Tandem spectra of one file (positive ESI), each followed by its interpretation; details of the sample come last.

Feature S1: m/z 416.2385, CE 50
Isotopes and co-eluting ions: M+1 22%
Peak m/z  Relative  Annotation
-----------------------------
257.1494  1.000     C12H21N2O4+
58.0650   0.862     C3H8N+
86.0963   0.659     C5H12N+
211.1439  0.558     C11H19N2O2+
167.1178  0.517     C9H15N2O+
98.0598   0.495     C5H8NO+
213.1235  0.308     C10H17N2O3+
56.0494   0.282     C3H6N+
183.1495  0.252     C10H19N2O+
112.1118  0.230     C7H14N+
70.0650   0.224     C4H8N+
69.0697   0.213     C5H9+
158.1163  0.207
169.1334  0.184     C9H17N2O+
Identity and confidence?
Best ion formula, uncertain: C19H34N3O7+. Estimated probability 0.55. Retention time: 1.6 min.

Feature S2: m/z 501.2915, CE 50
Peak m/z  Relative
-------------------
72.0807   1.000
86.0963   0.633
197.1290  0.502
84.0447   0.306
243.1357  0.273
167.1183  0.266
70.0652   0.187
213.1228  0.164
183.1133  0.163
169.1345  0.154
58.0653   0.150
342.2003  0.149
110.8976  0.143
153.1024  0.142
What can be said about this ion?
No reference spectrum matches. No confident formula. Small ions: 153.1024 C8H13N2O+, 86.0963 C5H12N+, 84.0447 C4H6NO+, 72.0807 C4H10N+, 70.0652 C4H8N+, 58.0653 C3H8N+. Possible markers: 86.0963 (leucine or isoleucine immonium), 84.0447 (glutamate or glutamine fragment), 70.0652 (proline immonium). The spectrum may be mixed. Retention time: 1.7 min.

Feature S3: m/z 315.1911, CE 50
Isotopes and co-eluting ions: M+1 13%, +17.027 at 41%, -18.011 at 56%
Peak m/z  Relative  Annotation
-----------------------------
156.1018  1.000     C8H14NO2+
72.0806   0.893     C4H10N+
138.0917  0.698     C8H12NO+
70.0650   0.688     C4H8N+
110.0965  0.630     C7H12N+
140.1431  0.624     C9H18N+
86.0964   0.623     C5H12N+
170.1178  0.383     C9H16NO2+
69.0698   0.360     C5H9+
152.1075  0.358     C9H14NO+
55.0543   0.305     C4H7+
84.0443   0.293     C4H6NO+
68.0493   0.257     C4H6N+
96.0445   0.212     C5H6NO+
Identity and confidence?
Best ion formula, uncertain: C15H27N2O5+. Estimated probability 0.65. Retention time: 1.7 min.

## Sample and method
Organism or sample type: Escherichia coli
Mass spectrometer: Thermo Orbitrap Exploris 240
Time: 2 h
Strain: clinical isolate
Material: culture supernatant
Treatment: untreated growth control
Sample: sample source: E coli bacteria medium supernatant
Project: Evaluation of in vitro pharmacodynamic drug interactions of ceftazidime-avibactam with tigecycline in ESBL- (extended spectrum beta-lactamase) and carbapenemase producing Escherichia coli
